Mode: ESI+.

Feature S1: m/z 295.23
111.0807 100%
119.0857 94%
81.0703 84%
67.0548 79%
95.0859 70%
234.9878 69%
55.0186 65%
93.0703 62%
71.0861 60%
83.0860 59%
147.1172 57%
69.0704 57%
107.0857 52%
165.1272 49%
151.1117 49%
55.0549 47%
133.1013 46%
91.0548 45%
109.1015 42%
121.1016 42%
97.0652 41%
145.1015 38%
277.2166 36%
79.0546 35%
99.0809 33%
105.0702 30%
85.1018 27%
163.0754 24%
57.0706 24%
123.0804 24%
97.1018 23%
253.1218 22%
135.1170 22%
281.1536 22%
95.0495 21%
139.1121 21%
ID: Small ions: 95.0859 C7H11+, 95.0495 C6H7O+, 93.0703 C7H9+, 91.0548 C7H7+, 85.1018 C6H13+, 83.0860 C6H11+, 81.0703 C6H9+, 79.0546 C6H7+, 71.0861 C5H11+, 69.0704 C5H9+, 67.0548 C5H7+, 55.0549 C4H7+. tR 3.5 min.

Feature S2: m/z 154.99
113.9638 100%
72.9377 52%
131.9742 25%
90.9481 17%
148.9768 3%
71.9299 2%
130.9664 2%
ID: Reads as inorganic or metal-containing ion. Confidence 0.80. tR 3.6 min.

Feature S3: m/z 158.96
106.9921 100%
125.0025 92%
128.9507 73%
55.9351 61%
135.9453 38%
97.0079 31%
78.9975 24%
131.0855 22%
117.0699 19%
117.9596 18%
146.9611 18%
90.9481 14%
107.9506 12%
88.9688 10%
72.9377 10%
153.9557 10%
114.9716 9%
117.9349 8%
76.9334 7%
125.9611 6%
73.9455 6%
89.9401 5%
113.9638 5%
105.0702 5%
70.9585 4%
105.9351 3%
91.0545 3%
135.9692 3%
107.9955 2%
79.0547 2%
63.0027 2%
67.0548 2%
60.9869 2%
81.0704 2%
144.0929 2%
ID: Reads as inorganic or metal-containing ion. Confidence 0.80. tR 3.6 min.

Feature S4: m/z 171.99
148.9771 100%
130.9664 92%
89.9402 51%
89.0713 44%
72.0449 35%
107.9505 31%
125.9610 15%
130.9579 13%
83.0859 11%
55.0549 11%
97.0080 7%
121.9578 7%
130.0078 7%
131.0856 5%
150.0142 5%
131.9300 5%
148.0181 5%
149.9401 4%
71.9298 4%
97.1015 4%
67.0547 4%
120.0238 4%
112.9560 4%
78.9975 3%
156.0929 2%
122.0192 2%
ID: Reads as inorganic or metal-containing ion. Confidence 0.80. tR 3.6 min.

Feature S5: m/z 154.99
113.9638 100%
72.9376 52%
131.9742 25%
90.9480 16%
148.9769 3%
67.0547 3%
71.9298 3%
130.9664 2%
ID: Reads as inorganic or metal-containing ion. Confidence 0.80. tR 3.6 min.

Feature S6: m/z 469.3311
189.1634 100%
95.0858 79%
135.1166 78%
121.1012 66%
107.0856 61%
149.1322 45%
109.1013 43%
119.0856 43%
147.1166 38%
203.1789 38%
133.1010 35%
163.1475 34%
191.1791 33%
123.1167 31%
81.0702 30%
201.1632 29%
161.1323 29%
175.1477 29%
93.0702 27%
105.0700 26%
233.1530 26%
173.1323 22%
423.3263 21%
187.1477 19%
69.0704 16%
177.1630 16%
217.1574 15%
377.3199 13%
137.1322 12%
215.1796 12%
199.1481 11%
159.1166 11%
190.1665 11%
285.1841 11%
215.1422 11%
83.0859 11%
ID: Small ions: 173.1323 C13H17+, 161.1323 C12H17+, 159.1166 C12H15+, 149.1322 C11H17+, 147.1166 C11H15+, 137.1322 C10H17+, 119.0856 C9H11+, 109.1013 C8H13+, 107.0856 C8H11+, 105.0700 C8H9+, 95.0858 C7H11+, 93.0702 C7H9+, 83.0859 C6H11+, 81.0702 C6H9+, 69.0704 C5H9+. tR 3.6 min.

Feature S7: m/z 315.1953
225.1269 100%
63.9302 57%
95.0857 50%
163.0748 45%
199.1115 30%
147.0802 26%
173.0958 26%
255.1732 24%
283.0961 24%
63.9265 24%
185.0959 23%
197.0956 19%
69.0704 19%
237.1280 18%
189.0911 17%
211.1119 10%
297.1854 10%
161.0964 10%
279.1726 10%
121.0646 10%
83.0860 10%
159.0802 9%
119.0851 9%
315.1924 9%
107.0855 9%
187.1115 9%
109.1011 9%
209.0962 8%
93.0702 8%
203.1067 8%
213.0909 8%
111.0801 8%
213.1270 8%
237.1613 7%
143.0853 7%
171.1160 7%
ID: Small ions: 143.0853 C11H11+, 109.1011 C8H13+, 107.0855 C8H11+, 95.0857 C7H11+, 93.0702 C7H9+, 83.0860 C6H11+, 69.0704 C5H9+. tR 3.6 min.

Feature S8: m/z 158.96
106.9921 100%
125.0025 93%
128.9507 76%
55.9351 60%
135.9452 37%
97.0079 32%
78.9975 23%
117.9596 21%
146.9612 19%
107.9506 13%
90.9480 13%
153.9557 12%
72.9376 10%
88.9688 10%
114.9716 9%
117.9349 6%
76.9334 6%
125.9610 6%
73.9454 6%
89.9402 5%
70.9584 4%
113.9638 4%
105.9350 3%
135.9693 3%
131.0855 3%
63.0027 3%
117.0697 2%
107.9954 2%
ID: Reads as inorganic or metal-containing ion. Confidence 0.80. tR 3.6 min.

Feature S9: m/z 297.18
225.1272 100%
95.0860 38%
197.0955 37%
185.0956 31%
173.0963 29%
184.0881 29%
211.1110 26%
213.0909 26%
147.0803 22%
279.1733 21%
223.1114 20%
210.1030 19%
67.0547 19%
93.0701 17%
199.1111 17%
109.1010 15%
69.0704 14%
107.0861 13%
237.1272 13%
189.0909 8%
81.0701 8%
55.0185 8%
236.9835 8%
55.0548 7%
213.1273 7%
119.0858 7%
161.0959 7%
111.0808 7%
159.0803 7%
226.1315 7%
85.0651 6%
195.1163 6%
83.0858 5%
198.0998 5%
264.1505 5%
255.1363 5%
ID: Small ions: 119.0858 C9H11+, 111.0808 C7H11O+, 109.1010 C8H13+, 107.0861 C8H11+, 95.0860 C7H11+, 93.0701 C7H9+, 85.0651 C5H9O+, 83.0858 C6H11+, 81.0701 C6H9+, 69.0704 C5H9+, 67.0547 C5H7+, 55.0548 C4H7+, 55.0185 C3H3O+. tR 3.6 min.

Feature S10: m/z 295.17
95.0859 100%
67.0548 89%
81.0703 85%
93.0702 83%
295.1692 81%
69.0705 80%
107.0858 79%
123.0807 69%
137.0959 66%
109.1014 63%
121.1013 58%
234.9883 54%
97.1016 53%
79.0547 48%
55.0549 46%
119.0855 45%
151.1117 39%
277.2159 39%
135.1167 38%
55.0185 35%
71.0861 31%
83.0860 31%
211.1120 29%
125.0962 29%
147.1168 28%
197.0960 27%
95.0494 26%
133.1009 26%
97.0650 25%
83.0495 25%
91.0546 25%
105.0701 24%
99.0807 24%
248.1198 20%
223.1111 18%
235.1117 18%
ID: Small ions: 151.1117 C10H15O+, 147.1168 C11H15+, 125.0962 C8H13O+, 123.0807 C8H11O+, 119.0855 C9H11+, 109.1014 C8H13+, 107.0858 C8H11+, 105.0701 C8H9+, 99.0807 C6H11O+, 97.1016 C7H13+, 97.0650 C6H9O+, 95.0859 C7H11+, 95.0494 C6H7O+, 93.0702 C7H9+, 91.0546 C7H7+, 83.0860 C6H11+, 83.0495 C5H7O+, 81.0703 C6H9+, 79.0547 C6H7+, 71.0861 C5H11+, 69.0705 C5H9+, 67.0548 C5H7+, 55.0549 C4H7+, 55.0185 C3H3O+. tR 3.6 min.

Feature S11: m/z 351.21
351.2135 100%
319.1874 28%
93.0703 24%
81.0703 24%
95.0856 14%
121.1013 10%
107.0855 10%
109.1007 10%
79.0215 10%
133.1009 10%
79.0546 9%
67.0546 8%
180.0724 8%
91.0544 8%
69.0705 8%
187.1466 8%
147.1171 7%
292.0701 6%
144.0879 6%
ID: Small ions: 147.1171 C11H15+, 107.0855 C8H11+, 95.0856 C7H11+, 93.0703 C7H9+, 91.0544 C7H7+, 81.0703 C6H9+, 79.0546 C6H7+, 69.0705 C5H9+, 67.0546 C5H7+. tR 3.6 min.

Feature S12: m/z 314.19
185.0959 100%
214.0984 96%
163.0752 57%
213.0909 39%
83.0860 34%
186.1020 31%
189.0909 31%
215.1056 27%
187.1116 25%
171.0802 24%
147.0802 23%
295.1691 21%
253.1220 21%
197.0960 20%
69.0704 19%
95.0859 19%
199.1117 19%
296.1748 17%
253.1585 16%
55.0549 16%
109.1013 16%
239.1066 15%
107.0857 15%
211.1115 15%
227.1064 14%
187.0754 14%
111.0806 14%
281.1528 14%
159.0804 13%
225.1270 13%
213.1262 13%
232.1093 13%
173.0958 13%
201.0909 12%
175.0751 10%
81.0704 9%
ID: Reads as calcium adduct ion (CaC17H31ONa+). Confidence 0.50. tR 3.7 min.

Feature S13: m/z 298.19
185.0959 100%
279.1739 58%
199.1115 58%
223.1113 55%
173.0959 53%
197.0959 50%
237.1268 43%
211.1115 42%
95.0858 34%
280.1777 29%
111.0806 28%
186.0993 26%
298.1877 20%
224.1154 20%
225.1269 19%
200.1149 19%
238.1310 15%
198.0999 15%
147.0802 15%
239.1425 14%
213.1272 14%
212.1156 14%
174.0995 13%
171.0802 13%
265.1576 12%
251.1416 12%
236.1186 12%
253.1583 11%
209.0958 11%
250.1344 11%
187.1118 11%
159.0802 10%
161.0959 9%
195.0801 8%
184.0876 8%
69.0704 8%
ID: Small ions: 111.0806 C7H11O+, 95.0858 C7H11+, 69.0704 C5H9+. tR 3.7 min.

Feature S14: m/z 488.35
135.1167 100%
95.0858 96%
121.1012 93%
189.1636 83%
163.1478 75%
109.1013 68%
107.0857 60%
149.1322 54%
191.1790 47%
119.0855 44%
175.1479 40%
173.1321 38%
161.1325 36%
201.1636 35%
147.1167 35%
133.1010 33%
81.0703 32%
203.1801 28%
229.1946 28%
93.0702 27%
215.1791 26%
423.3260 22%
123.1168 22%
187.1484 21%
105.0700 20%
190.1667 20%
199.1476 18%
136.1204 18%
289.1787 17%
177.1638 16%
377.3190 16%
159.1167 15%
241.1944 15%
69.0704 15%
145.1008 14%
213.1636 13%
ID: Small ions: 161.1325 C12H17+, 159.1167 C12H15+, 149.1322 C11H17+, 147.1167 C11H15+, 119.0855 C9H11+, 109.1013 C8H13+, 107.0857 C8H11+, 105.0700 C8H9+, 95.0858 C7H11+, 93.0702 C7H9+, 81.0703 C6H9+, 69.0704 C5H9+. tR 3.7 min.

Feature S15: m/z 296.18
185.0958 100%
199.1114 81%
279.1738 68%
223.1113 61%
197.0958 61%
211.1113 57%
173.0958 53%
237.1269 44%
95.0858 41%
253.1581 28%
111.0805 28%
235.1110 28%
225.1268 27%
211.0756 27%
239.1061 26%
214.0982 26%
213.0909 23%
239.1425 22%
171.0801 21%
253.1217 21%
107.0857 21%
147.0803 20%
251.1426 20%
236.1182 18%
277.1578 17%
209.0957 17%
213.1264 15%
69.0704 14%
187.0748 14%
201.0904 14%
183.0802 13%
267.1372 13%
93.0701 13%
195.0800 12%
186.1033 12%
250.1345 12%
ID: Small ions: 111.0805 C7H11O+, 107.0857 C8H11+, 95.0858 C7H11+, 93.0701 C7H9+, 69.0704 C5H9+. tR 3.7 min.

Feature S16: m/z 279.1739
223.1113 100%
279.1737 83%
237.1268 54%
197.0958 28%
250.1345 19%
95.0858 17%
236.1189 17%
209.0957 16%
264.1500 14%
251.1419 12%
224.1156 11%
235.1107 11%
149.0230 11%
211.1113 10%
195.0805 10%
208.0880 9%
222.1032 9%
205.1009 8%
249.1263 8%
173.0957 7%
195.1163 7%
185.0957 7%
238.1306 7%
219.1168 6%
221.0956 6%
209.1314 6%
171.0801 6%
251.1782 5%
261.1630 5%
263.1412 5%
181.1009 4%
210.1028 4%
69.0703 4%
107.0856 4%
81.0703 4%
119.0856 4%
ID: Small ions: 95.0858 C7H11+. tR 3.7 min.

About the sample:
Sample origin: Euphorbiaceae
Mass spectrometer: Q-Exactive Plus
Preparation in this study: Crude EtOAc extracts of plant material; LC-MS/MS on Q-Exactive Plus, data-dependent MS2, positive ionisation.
Extract: ethyl acetate
Setting: New Caledonia
Method: Q-Exactive Plus, ddMS2, positive mode
Material: plant crude extract
Data set: New Caledonian Euphorbiaceae part2
